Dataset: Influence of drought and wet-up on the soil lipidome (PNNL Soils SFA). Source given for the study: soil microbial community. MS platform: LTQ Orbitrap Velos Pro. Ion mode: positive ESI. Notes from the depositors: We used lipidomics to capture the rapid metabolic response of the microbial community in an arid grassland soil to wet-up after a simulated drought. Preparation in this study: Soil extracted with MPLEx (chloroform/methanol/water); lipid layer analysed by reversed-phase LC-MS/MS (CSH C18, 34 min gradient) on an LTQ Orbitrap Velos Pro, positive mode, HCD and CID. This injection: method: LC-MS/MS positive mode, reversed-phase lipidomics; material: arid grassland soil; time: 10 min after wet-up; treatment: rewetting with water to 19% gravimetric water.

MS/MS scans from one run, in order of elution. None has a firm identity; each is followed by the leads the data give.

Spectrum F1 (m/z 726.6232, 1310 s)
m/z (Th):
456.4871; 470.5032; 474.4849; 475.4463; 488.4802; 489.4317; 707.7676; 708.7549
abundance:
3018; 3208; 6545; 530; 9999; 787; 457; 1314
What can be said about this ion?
The ion is C43H84NO7+. A better scan would help confirm this.

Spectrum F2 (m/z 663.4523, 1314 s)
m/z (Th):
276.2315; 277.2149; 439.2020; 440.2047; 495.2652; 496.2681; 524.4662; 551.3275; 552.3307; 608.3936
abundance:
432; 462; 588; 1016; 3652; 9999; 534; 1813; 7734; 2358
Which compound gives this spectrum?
The ion is C42H64O4P+. Some main peaks are unassigned, so the spectrum may be mixed.

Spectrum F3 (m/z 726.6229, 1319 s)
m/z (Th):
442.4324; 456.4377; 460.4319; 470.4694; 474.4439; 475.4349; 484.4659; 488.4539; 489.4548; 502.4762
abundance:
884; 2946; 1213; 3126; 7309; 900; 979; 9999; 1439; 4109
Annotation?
The ion is C43H84NO7+. A better scan would help confirm this.

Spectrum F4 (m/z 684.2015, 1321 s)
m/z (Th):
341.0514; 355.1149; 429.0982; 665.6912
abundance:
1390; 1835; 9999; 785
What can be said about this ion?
Likely siloxane background ion. A better scan would help confirm this. Estimated probability 0.93.

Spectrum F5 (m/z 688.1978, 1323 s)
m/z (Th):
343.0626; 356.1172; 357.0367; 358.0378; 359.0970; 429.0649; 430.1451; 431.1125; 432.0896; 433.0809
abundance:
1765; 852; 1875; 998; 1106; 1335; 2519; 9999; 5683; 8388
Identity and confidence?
Formula candidates: C29H39NO16P+, score 0.15. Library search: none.

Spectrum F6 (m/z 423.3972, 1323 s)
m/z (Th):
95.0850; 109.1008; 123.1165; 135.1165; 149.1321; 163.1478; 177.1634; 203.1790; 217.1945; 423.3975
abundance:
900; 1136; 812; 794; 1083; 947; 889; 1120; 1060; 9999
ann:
C7H11+; C8H13+; C9H15+; C10H15+; C11H17+; C12H19+; C13H21+; C15H23+; C16H25+; precursor
What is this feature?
Ion formula probably C31H51+. Estimated probability 0.81.

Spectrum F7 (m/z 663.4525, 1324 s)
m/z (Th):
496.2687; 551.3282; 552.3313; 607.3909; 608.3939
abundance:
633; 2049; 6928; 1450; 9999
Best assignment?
C42H64O4P+; most likely C42H63O4P as [M+H]+. No structure assigned.

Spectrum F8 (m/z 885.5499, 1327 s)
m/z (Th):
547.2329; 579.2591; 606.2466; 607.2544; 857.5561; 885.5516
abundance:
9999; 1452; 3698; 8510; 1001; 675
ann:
C33H31N4O4+; C34H35N4O5+; C35H34N4O6+•; C35H35N4O6+; C54H73N4O5+ loss of CO; precursor
What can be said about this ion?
[M+H]+ of C55H72N4O6; a weak lead is Pheophytin-b, C=Cc1c(C)c2cc3nc(c4c5[nH]c(cc6nc(cc1[nH]2)C(C=O)=C6CC)c(C)c5C(=O)C4C(=O)OC)C(CCC(=O)OCC=C(C)CCCC(C)CCCC(C)CCCC(C)C)C3C or something close to it. Estimated probability 0.67.
Candidates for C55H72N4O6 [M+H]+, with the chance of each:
  Pheophytin-b, C=Cc1c(C)c2cc3nc(c4c5[nH]c(cc6nc(cc1[nH]2)C(C=O)=C6CC)c(C)c5C(=O)C4C(=O)OC)C(CCC(=O)OCC=C(C)CCCC(C)CCCC(C)CCCC(C)C)C3C: 67%
  none of these: 33%

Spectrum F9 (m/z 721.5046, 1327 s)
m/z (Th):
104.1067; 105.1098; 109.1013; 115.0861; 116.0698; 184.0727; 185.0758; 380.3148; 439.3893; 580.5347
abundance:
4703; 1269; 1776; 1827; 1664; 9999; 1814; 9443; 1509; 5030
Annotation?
Low-mass fragments fit 116.0698 C5H10NO2+, 115.0861 C5H11N2O+, 109.1013 C8H13+, 104.1067 C5H14NO+. Formula: undetermined. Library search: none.

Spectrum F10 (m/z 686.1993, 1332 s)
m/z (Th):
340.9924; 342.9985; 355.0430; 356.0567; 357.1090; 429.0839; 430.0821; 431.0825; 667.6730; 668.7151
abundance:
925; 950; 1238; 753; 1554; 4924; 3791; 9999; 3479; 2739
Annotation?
Likely siloxane background ion. A better scan would help confirm this. Estimated probability 0.93.

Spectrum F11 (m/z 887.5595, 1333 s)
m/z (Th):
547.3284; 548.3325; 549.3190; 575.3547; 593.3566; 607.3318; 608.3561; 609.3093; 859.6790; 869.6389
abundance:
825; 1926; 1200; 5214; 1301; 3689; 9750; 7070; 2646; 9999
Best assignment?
Ion formula probably C55H73N4O6+. The selected precursor is its M+2 isotope peak. Estimated probability 0.70.

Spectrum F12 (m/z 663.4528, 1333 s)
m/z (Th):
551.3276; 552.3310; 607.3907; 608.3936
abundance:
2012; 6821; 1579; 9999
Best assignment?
C42H64O4P+; most likely C42H63O4P as [M+H]+. No structure assigned.

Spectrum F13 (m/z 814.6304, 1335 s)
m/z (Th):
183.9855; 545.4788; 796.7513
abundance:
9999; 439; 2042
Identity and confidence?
Ion formula probably C46H89NO8P+. A better scan would help confirm this. Some main peaks are unassigned, so the spectrum may be mixed.

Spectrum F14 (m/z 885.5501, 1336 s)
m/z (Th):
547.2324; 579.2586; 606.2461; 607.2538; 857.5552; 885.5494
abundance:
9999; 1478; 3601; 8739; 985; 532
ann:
C33H31N4O4+; C34H35N4O5+; C35H34N4O6+•; C35H35N4O6+; C54H73N4O5+ loss of CO; precursor
What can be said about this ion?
[M+H]+ of C55H72N4O6; a weak lead is Pheophytin-b, C=Cc1c(C)c2cc3nc(c4c5[nH]c(cc6nc(cc1[nH]2)C(C=O)=C6CC)c(C)c5C(=O)C4C(=O)OC)C(CCC(=O)OCC=C(C)CCCC(C)CCCC(C)CCCC(C)C)C3C or something close to it. Estimated probability 0.67.
Candidates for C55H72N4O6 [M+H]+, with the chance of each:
  Pheophytin-b, C=Cc1c(C)c2cc3nc(c4c5[nH]c(cc6nc(cc1[nH]2)C(C=O)=C6CC)c(C)c5C(=O)C4C(=O)OC)C(CCC(=O)OCC=C(C)CCCC(C)CCCC(C)CCCC(C)C)C3C: 67%
  none of these: 33%

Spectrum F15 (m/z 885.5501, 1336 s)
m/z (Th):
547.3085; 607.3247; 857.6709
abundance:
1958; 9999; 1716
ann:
C40H39N2+; C37H43N4O4+; -
Best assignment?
Ion formula probably C55H73N4O6+. A better scan would help confirm this. Estimated probability 0.69.
Candidates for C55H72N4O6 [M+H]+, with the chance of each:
  Pheophytin-b, C=Cc1c(C)c2cc3nc(c4c5[nH]c(cc6nc(cc1[nH]2)C(C=O)=C6CC)c(C)c5C(=O)C4C(=O)OC)C(CCC(=O)OCC=C(C)CCCC(C)CCCC(C)CCCC(C)C)C3C: 11%
  C=Cc1c(C=O)c2cc3nc(c4c5[nH]c(cc6nc(cc1[nH]2)C(C)=C6CC)c(C)c5C(O)=C4C(=O)OC)C(CCC(=O)OCC=C(C)CCCC(C)CCCC(C)CCCC(C)C)C3C: 5%
  C=CC1=C(C)c2cc3[nH]c(c4c5nc(cc6[nH]c(cc1n2)c(C=O)c6CC)C(C)=C5C(=O)C4C(=O)OC)C(CCC(=O)OCC=C(C)CCCC(C)CCCC(C)CCCC(C)C)C3C: 5%
  C=CC1=C(C)c2cc3[nH]c(c4c5[nH]c(cc6nc(cc1n2)C(C=O)=C6CC)c(C)c5C(O)=C4C(=O)OC)C(CCC(=O)OCC=C(C)CCCC(C)CCCC(C)CCCC(C)C)C3C: 3%
  CCC1=C(C)c2cc3[nH]c(cc4nc(c5c6[nH]c(cc1n2)c(C)c6C(O)=C5C(=O)OC)C(CCC(=O)OCC=C(C)CCCC(C)CCCC(C)CCCC(C)C)=C4C)c(C)c3C(C)=O: 3%
  none of these: 73%

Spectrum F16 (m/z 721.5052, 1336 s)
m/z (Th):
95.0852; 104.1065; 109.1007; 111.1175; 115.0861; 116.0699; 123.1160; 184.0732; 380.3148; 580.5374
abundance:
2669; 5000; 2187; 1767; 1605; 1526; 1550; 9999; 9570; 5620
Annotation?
Low-mass fragments fit 123.1160 C9H15+, 116.0699 C5H10NO2+, 115.0861 C5H11N2O+, 109.1007 C8H13+, 104.1065 C5H14NO+, 95.0852 C7H11+. Formula: undetermined. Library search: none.

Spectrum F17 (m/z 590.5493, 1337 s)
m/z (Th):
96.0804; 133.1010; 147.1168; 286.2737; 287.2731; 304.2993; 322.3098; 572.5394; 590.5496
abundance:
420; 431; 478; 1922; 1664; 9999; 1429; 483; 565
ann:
C6H10N+; C10H13+; C11H15+; C17H36NO2+; C21H35+; C21H38N+; C21H40NO+; C38H70NO2+ loss of H2O; precursor
Best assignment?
Probably Cer 38:3;O2, C38H71NO3, as [M+H]+. Estimated probability 0.73.

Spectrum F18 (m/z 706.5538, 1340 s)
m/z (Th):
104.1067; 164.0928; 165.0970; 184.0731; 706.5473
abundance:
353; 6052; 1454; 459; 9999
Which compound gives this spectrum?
Low-mass fragments fit 164.0928 C7H10N5+, 104.1067 C5H14NO+. Formula: undetermined. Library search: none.

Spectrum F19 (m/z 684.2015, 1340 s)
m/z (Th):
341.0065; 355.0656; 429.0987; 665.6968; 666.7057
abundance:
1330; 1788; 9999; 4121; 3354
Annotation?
Likely siloxane background ion. A better scan would help confirm this. Estimated probability 0.93.

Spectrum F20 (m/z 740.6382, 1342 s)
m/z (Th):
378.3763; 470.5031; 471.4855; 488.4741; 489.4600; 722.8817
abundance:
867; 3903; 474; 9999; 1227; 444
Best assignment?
The ion is C44H86NO7+. A better scan would help confirm this.

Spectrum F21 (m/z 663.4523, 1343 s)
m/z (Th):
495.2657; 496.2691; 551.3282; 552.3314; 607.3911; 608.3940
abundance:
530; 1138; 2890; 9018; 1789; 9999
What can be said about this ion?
C42H64O4P+; most likely C42H63O4P as [M+H]+. No structure assigned.

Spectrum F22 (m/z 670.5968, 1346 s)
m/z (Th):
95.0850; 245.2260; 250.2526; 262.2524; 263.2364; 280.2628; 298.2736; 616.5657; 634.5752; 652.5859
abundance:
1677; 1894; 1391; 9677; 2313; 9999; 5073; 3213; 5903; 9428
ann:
C7H11+; C18H29+; C17H32N+; C18H32N+; C18H31O+; C18H34NO+; C18H36NO2+; C40H74NO3+ loss of 3 H2O; C40H76NO4+ loss of 2 H2O; C40H78NO5+ loss of H2O
Best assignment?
Tentatively the lipid Cer 40:1;O5 (C40H79NO6, [M+H]+). Estimated probability 0.86.

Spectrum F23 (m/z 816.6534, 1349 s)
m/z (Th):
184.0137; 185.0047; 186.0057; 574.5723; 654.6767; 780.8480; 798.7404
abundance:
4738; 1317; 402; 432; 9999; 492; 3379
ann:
-; -; -; -; C42H88NO3+; -; -
What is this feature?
C46H90NO10+; most likely C46H89NO10 as [M+H]+. No structure assigned. A better scan would help confirm this. Estimated probability 0.81.

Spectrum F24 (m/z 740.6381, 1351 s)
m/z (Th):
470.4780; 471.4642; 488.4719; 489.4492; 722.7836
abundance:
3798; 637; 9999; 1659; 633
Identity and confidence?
The ion is C44H86NO7+. A better scan would help confirm this.

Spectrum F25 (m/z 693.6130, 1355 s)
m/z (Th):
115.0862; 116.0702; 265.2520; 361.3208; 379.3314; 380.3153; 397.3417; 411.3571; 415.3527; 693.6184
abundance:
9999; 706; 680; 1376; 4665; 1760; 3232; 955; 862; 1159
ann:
C5H11N2O+; C5H10NO2+; C18H33O+; C23H41N2O+; C23H43N2O2+; C23H42NO3+; C23H45N2O3+; C24H47N2O3+; C23H47N2O4+; precursor
Which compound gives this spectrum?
C42H81N2O5+; most likely C42H80N2O5 as [M+H]+. No structure assigned. Estimated probability 0.96.
Candidates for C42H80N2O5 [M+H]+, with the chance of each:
  CCCCCCCCCCCCCCCC(CC(=O)NC(CCCN)C(=O)O)OC(=O)CCCCCCCCCC1CC1CCCCCC: 24%
  CCCCCCCCCC=CCCCCCCCC(=O)OC(CCCCCCCCC)CCCCCCCC(=O)NC(CCCN)C(=O)O: 3%
  CCCCCCCCC=CCCCCCCCCC(=O)OC(CCCCCCCCCCCCCCC)CC(=O)NC(CCCN)C(=O)O (in silico): 3%
  none of these: 70%

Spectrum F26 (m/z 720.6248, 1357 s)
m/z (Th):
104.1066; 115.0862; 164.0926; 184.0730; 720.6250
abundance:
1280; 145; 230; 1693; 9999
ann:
C5H14NO+; -; -; C5H15NO4P+; precursor
Annotation?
Tentatively the lipid LPC O-33:0 (C41H86NO6P, [M+H]+). Estimated probability 0.81.

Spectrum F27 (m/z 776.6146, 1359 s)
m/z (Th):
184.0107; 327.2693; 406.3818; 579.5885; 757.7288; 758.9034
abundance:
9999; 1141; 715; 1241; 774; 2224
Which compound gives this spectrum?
Ion formula probably C43H87NO8P+. A better scan would help confirm this. Some main peaks are unassigned, so the spectrum may be mixed.

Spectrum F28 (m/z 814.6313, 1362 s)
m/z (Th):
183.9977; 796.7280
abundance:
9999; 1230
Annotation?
Ion formula probably C46H89NO8P+. A better scan would help confirm this. Some main peaks are unassigned, so the spectrum may be mixed.

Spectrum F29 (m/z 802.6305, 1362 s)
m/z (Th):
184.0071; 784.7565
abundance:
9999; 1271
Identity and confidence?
Ion formula probably C45H89NO8P+. A better scan would help confirm this. Estimated probability 0.74.

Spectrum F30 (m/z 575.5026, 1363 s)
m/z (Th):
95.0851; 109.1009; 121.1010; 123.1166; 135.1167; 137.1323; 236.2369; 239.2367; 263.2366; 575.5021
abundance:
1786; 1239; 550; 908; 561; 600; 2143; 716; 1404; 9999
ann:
C7H11+; C8H13+; C9H13+; C9H15+; C10H15+; C10H17+; -; C16H31O+; C18H31O+; precursor
What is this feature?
The ion is C37H67O4+. Estimated probability 0.99.
